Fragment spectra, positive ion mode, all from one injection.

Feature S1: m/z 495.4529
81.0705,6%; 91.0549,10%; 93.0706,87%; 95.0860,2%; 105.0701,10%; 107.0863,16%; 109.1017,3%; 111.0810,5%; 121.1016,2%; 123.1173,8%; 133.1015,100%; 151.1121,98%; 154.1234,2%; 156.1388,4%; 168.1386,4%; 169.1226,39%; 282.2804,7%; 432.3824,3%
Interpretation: Candidate ion formulas, none certain: C30H59N2O3+ (96% of fragment height). The first would be C30H58N2O3 as [M+H]+. Under C30H59N2O3+: peaks explained: 282.2804 C18H36NO+, 169.1226 C10H17O2+, 168.1386 C10H18NO+, 156.1388 C9H18NO+, 151.1121 C10H15O+, 133.1015 C10H13+, 123.1173 C9H15+, 111.0810 C7H11O+, 107.0863 C8H11+, 105.0701 C8H9+, 93.0706 C7H9+, 91.0549 C7H7+, 81.0705 C6H9+. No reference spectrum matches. RT = 9.5 min

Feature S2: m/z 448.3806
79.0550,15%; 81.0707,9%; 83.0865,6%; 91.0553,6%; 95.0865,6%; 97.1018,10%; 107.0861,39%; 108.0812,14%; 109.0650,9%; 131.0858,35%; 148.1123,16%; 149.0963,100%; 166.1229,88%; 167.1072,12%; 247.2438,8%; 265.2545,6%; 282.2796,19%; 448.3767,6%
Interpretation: Ion formula probably C28H50NO3+. This scan alone may not settle the call. RT = 9.6 min.
Peak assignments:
- 79.0550 C6H7+
- 81.0707 C6H9+
- 83.0865 C6H11+
- 91.0553 C7H7+
- 95.0865 C7H11+
- 97.1018 C7H13+
- 107.0861 C8H11+
- 108.0812 C7H10N+
- 109.0650 C7H9O+
- 131.0858 C10H11+
- 148.1123 C10H14N+
- 149.0963 C10H13O+
- 166.1229 C10H16NO+
- 167.1072 C10H15O2+
- 247.2438 C18H31+
- 265.2545 C18H33O+
- 282.2796 C18H36NO+
- 448.3767 precursor

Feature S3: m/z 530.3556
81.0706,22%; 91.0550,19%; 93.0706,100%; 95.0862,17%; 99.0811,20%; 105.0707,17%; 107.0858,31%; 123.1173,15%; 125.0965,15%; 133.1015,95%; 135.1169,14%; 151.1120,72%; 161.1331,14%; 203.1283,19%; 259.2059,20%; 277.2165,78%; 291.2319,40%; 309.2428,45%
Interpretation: Ion formula probably C24H52NO11+. The call may need more than this one scan. RT = 9.6 min.
Peak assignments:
- 81.0706 C6H9+
- 91.0550 C7H7+
- 93.0706 C7H9+
- 95.0862 C7H11+
- 99.0811 C6H11O+
- 105.0707 C8H9+
- 107.0858 C8H11+
- 123.1173 C9H15+
- 125.0965 C8H13O+
- 133.1015 C10H13+
- 135.1169 C10H15+
- 151.1120 C10H15O+
- 161.1331 C12H17+
- 203.1283 C10H19O4+
- 259.2059 C18H27O+
- 277.2165 C18H29O2+
- 291.2319 C19H31O2+

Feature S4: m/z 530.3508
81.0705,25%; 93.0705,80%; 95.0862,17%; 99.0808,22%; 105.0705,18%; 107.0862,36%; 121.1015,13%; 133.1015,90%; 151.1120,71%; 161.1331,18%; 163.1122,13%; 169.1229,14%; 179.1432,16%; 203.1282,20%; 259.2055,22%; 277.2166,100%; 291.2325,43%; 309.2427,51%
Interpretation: By mass alone: 169.1229 C10H17O2+, 163.1122 C11H15O+, 161.1331 C12H17+, 133.1015 C10H13+, 121.1015 C9H13+, 107.0862 C8H11+, 105.0705 C8H9+, 99.0808 C6H11O+, 95.0862 C7H11+, 93.0705 C7H9+, 81.0705 C6H9+. Candidate ion formulas, none certain: C28H52NO6S+ (92% of fragment height). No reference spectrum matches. RT = 9.6 min

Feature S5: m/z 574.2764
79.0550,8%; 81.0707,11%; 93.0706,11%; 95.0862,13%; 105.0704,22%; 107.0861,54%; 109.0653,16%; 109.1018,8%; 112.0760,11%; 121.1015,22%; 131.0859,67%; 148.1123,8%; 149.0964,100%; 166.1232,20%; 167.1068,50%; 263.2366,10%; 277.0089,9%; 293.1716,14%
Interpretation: By mass alone: 166.1232 C10H16NO+, 148.1123 C10H14N+, 131.0859 C10H11+, 121.1015 C9H13+, 112.0760 C6H10NO+, 109.1018 C8H13+, 109.0653 C7H9O+, 107.0861 C8H11+, 105.0704 C8H9+, 95.0862 C7H11+, 93.0706 C7H9+, 81.0707 C6H9+, 79.0550 C6H7+. Candidate ion formulas, none certain: C29H40N3O9+ (97% of fragment height). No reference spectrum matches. RT = 9.6 min

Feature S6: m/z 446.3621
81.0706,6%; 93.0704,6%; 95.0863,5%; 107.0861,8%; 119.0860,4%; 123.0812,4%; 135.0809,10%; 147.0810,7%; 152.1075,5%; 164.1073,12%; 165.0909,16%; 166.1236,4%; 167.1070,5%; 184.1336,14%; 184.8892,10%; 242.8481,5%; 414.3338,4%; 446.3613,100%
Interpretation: By mass alone: 166.1236 C10H16NO+, 152.1075 C9H14NO+, 135.0809 C9H11O+, 123.0812 C8H11O+, 119.0860 C9H11+, 107.0861 C8H11+, 95.0863 C7H11+, 93.0704 C7H9+, 81.0706 C6H9+. No formula scored well. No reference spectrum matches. RT = 9.6 min

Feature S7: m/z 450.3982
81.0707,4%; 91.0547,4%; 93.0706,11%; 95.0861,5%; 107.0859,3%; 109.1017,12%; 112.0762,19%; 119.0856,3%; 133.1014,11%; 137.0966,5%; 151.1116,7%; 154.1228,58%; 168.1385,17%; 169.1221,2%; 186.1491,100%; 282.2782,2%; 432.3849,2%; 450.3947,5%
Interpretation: By mass alone: 133.1014 C10H13+, 112.0762 C6H10NO+, 109.1017 C8H13+, 93.0706 C7H9+. No formula scored well. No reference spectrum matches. RT = 9.7 min

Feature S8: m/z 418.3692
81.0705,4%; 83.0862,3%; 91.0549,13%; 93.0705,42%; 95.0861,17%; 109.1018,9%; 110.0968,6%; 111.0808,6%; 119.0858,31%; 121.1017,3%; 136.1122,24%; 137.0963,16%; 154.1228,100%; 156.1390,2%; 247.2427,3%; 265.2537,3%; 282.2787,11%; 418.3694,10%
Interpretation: Ion formula probably C27H48NO2+. RT = 9.7 min.
Peak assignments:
- 91.0549 C7H7+
- 93.0705 C7H9+
- 95.0861 C7H11+
- 109.1018 C8H13+
- 110.0968 C7H12N+
- 111.0808 C7H11O+
- 119.0858 C9H11+
- 136.1122 C9H14N+
- 137.0963 C9H13O+
- 154.1228 C9H16NO+
- 418.3694 precursor

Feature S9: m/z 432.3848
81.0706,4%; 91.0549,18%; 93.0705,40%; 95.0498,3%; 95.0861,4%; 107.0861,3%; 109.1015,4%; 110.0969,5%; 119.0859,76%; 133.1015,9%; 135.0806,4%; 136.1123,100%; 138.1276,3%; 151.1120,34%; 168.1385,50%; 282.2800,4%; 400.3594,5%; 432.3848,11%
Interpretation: C28H50NO2+; most likely C28H49NO2 as [M+H]+. No structure assigned. RT = 9.8 min.
Peak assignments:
- 91.0549 C7H7+
- 93.0705 C7H9+
- 110.0969 C7H12N+
- 119.0859 C9H11+
- 133.1015 C10H13+
- 136.1123 C9H14N+
- 151.1120 C10H15O+
- 168.1385 C10H18NO+
- 400.3594 C27H46NO+ (loss of CH4O)
- 432.3848 precursor

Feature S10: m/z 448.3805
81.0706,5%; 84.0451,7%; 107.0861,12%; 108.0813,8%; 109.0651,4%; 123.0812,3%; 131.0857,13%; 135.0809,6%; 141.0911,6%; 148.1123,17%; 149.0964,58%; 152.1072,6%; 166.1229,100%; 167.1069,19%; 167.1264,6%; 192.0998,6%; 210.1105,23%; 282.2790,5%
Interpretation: Ion formula probably C28H50NO3+. This scan alone may not settle the call. RT = 9.8 min.
Peak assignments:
- 81.0706 C6H9+
- 84.0451 C4H6NO+
- 107.0861 C8H11+
- 108.0813 C7H10N+
- 131.0857 C10H11+
- 135.0809 C9H11O+
- 141.0911 C8H13O2+
- 148.1123 C10H14N+
- 149.0964 C10H13O+
- 152.1072 C9H14NO+
- 166.1229 C10H16NO+
- 167.1069 C10H15O2+

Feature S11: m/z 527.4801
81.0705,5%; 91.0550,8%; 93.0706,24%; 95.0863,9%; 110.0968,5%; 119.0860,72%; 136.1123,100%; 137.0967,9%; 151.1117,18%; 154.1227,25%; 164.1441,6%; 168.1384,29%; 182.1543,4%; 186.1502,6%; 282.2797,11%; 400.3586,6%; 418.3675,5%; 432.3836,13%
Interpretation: C31H63N2O4+; most likely C31H59NO4 as [M+NH4]+. No structure assigned. RT = 9.8 min.
Peak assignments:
- 81.0705 C6H9+
- 91.0550 C7H7+
- 93.0706 C7H9+
- 95.0863 C7H11+
- 110.0968 C7H12N+
- 119.0860 C9H11+
- 136.1123 C9H14N+
- 137.0967 C9H13O+
- 151.1117 C10H15O+
- 154.1227 C9H16NO+
- 164.1441 C11H18N+
- 168.1384 C10H18NO+
- 182.1543 C11H20NO+
- 186.1502 C10H20NO2+
- 282.2797 C18H36NO+
- 432.3836 C28H50NO2+ (loss of C3H13NO2)

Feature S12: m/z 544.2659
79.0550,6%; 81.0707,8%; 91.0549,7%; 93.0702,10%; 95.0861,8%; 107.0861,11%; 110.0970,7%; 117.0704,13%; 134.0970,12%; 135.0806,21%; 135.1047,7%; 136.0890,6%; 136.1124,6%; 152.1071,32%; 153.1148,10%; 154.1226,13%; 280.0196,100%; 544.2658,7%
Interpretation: By mass alone: 136.1124 C9H14N+, 134.0970 C9H12N+, 117.0704 C9H9+, 110.0970 C7H12N+, 107.0861 C8H11+, 95.0861 C7H11+, 93.0702 C7H9+, 91.0549 C7H7+, 81.0707 C6H9+, 79.0550 C6H7+. No formula scored well. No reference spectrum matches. RT = 9.8 min

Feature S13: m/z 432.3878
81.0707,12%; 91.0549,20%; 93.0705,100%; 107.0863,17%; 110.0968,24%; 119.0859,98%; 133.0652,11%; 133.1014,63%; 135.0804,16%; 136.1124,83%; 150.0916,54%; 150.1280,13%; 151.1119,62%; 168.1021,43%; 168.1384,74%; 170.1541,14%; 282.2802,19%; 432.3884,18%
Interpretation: By mass alone: 150.1280 C10H16N+, 136.1124 C9H14N+, 133.1014 C10H13+, 119.0859 C9H11+, 110.0968 C7H12N+, 107.0863 C8H11+, 93.0705 C7H9+, 91.0549 C7H7+, 81.0707 C6H9+. Candidate ion formulas, none certain: C25H54NO2S+ (100% of fragment height). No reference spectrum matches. RT = 9.8 min

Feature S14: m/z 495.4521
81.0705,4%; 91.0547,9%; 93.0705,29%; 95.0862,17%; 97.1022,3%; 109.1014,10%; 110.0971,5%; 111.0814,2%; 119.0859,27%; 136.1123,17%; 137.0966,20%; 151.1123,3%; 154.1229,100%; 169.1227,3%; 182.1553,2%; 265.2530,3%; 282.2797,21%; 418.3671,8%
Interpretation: Candidate ion formulas, none certain: C30H59N2O3+ (96% of fragment height). The first would be C30H58N2O3 as [M+H]+. Under C30H59N2O3+: main product ions: 282.2797 C18H36NO+, 154.1229 C9H16NO+, 137.0966 C9H13O+, 136.1123 C9H14N+, 119.0859 C9H11+, 110.0971 C7H12N+, 109.1014 C8H13+, 95.0862 C7H11+, 93.0705 C7H9+, 91.0547 C7H7+. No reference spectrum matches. RT = 9.8 min

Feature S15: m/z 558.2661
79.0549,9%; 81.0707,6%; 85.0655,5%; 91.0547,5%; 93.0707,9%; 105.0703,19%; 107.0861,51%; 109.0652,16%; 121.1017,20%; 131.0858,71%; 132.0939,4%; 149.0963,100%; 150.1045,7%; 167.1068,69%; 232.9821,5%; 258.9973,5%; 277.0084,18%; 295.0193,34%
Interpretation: By mass alone: 131.0858 C10H11+, 121.1017 C9H13+, 109.0652 C7H9O+, 107.0861 C8H11+, 105.0703 C8H9+, 93.0707 C7H9+, 91.0547 C7H7+, 81.0707 C6H9+, 79.0549 C6H7+. No formula scored well. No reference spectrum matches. RT = 9.9 min

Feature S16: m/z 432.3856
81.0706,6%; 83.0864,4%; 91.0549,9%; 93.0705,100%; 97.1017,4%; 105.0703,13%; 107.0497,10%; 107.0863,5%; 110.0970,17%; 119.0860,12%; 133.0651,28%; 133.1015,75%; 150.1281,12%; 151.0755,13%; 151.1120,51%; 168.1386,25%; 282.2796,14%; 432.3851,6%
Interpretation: C28H50NO2+; most likely C28H49NO2 as [M+H]+. No structure assigned. RT = 9.9 min.
Peak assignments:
- 81.0706 C6H9+
- 91.0549 C7H7+
- 93.0705 C7H9+
- 105.0703 C8H9+
- 107.0497 C7H7O+
- 107.0863 C8H11+
- 110.0970 C7H12N+
- 119.0860 C9H11+
- 133.0651 C9H9O+
- 133.1015 C10H13+
- 150.1281 C10H16N+
- 151.0755 C9H11O2+
- 151.1120 C10H15O+
- 168.1386 C10H18NO+
- 282.2796 C18H36NO+
- 432.3851 precursor

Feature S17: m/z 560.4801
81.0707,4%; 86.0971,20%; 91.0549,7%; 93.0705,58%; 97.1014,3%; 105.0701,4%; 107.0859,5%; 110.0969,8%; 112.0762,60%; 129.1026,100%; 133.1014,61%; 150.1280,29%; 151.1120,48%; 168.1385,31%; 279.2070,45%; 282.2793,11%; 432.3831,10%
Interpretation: By mass alone: 150.1280 C10H16N+, 133.1014 C10H13+, 129.1026 C6H13N2O+, 112.0762 C6H10NO+, 110.0969 C7H12N+, 107.0859 C8H11+, 93.0705 C7H9+, 91.0549 C7H7+, 86.0971 C5H12N+. Candidate ion formulas, none certain: C34H62N3O3+ (96% of fragment height). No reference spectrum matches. RT = 9.9 min

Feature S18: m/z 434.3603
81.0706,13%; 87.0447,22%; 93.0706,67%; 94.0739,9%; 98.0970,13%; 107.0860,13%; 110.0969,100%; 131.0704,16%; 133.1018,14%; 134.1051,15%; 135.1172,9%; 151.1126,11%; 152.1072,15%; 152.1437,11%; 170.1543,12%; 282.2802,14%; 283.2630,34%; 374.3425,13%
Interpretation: By mass alone: 152.1437 C10H18N+, 151.1126 C10H15O+, 135.1172 C10H15+, 133.1018 C10H13+, 110.0969 C7H12N+, 107.0860 C8H11+, 98.0970 C6H12N+, 93.0706 C7H9+, 87.0447 C4H7O2+, 81.0706 C6H9+. No formula scored well. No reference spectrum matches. RT = 9.9 min

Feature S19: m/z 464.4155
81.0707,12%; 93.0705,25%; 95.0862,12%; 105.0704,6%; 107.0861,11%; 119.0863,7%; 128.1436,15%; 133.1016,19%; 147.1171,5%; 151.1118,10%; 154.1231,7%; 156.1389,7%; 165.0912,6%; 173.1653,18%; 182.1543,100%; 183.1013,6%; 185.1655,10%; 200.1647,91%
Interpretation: By mass alone: 156.1389 C9H18NO+, 154.1231 C9H16NO+, 147.1171 C11H15+, 133.1016 C10H13+, 128.1436 C8H18N+, 119.0863 C9H11+, 107.0861 C8H11+, 105.0704 C8H9+, 95.0862 C7H11+, 93.0705 C7H9+, 81.0707 C6H9+. No formula scored well. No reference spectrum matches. RT = 10.0 min

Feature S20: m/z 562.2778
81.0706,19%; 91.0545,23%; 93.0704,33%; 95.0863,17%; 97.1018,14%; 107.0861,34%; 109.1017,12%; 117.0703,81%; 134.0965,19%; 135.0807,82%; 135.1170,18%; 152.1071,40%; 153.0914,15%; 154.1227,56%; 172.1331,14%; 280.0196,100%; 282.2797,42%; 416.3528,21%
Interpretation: By mass alone: 135.1170 C10H15+, 135.0807 C9H11O+, 134.0965 C9H12N+, 117.0703 C9H9+, 109.1017 C8H13+, 107.0861 C8H11+, 97.1018 C7H13+, 95.0863 C7H11+, 93.0704 C7H9+, 91.0545 C7H7+, 81.0706 C6H9+. No formula scored well. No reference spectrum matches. RT = 10.0 min

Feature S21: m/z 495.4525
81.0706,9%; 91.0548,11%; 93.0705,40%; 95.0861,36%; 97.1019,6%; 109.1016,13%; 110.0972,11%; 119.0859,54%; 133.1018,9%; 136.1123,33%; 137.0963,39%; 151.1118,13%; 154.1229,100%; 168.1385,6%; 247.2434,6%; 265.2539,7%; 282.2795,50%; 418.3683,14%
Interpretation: Ion formula probably C30H59N2O3+. Another ion of the same compound would help confirm this. RT = 10.0 min.
Peak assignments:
- 81.0706 C6H9+
- 91.0548 C7H7+
- 93.0705 C7H9+
- 95.0861 C7H11+
- 97.1019 C7H13+
- 109.1016 C8H13+
- 110.0972 C7H12N+
- 119.0859 C9H11+
- 133.1018 C10H13+
- 136.1123 C9H14N+
- 137.0963 C9H13O+
- 151.1118 C10H15O+
- 154.1229 C9H16NO+
- 168.1385 C10H18NO+
- 247.2434 C18H31+
- 265.2539 C18H33O+
- 282.2795 C18H36NO+
- 418.3683 C27H48NO2+ (loss of C3H11NO)

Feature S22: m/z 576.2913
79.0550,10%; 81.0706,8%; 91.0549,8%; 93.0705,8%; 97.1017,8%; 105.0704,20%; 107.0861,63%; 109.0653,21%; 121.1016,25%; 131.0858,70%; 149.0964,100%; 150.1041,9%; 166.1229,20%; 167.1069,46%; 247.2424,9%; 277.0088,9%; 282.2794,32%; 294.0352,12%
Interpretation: By mass alone: 131.0858 C10H11+, 121.1016 C9H13+, 109.0653 C7H9O+, 107.0861 C8H11+, 105.0704 C8H9+, 97.1017 C7H13+, 93.0705 C7H9+, 91.0549 C7H7+, 81.0706 C6H9+, 79.0550 C6H7+. Candidate ion formulas, none certain: C29H42N3O9+ (97% of fragment height); C27H47NO10P+ (100% of fragment height). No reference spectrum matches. RT = 10.0 min

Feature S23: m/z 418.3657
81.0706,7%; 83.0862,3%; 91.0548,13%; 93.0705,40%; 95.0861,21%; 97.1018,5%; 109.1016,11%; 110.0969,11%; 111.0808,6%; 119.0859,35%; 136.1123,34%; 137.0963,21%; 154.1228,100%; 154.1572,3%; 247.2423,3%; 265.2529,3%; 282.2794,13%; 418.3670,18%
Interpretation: Ion formula probably C27H48NO2+. RT = 10.0 min.
Peak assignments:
- 81.0706 C6H9+
- 91.0548 C7H7+
- 93.0705 C7H9+
- 95.0861 C7H11+
- 97.1018 C7H13+
- 109.1016 C8H13+
- 110.0969 C7H12N+
- 111.0808 C7H11O+
- 119.0859 C9H11+
- 136.1123 C9H14N+
- 137.0963 C9H13O+
- 154.1228 C9H16NO+
- 282.2794 C18H36NO+
- 418.3670 precursor

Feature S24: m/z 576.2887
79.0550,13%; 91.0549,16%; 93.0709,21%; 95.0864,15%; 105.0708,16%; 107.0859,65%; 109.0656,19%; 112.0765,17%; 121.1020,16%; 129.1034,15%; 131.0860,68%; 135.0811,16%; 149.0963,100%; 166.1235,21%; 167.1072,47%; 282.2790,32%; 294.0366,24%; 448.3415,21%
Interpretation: By mass alone: 166.1235 C10H16NO+, 135.0811 C9H11O+, 131.0860 C10H11+, 129.1034 C6H13N2O+, 121.1020 C9H13+, 112.0765 C6H10NO+, 109.0656 C7H9O+, 107.0859 C8H11+, 105.0708 C8H9+, 95.0864 C7H11+, 93.0709 C7H9+, 91.0549 C7H7+, 79.0550 C6H7+. No formula scored well. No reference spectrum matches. RT = 10.0 min

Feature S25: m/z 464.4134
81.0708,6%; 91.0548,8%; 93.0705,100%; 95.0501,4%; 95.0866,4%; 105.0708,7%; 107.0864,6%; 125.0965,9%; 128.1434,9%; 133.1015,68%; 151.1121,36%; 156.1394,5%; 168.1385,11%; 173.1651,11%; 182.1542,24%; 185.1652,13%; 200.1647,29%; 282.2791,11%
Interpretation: By mass alone: 156.1394 C9H18NO+, 133.1015 C10H13+, 128.1434 C8H18N+, 125.0965 C8H13O+, 107.0864 C8H11+, 105.0708 C8H9+, 93.0705 C7H9+, 91.0548 C7H7+, 81.0708 C6H9+. No formula scored well. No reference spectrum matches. RT = 10.1 min

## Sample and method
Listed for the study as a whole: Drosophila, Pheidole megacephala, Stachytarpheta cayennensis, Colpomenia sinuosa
Acquired on: Q Exactive
Sample metadata: method: C18 reverse phase, positive mode, Q Exactive; material: seawater dissolved organic matter; extract: methanol (100%); latitude and longitude as deposited: 21.64 N, 158.07 W
Title: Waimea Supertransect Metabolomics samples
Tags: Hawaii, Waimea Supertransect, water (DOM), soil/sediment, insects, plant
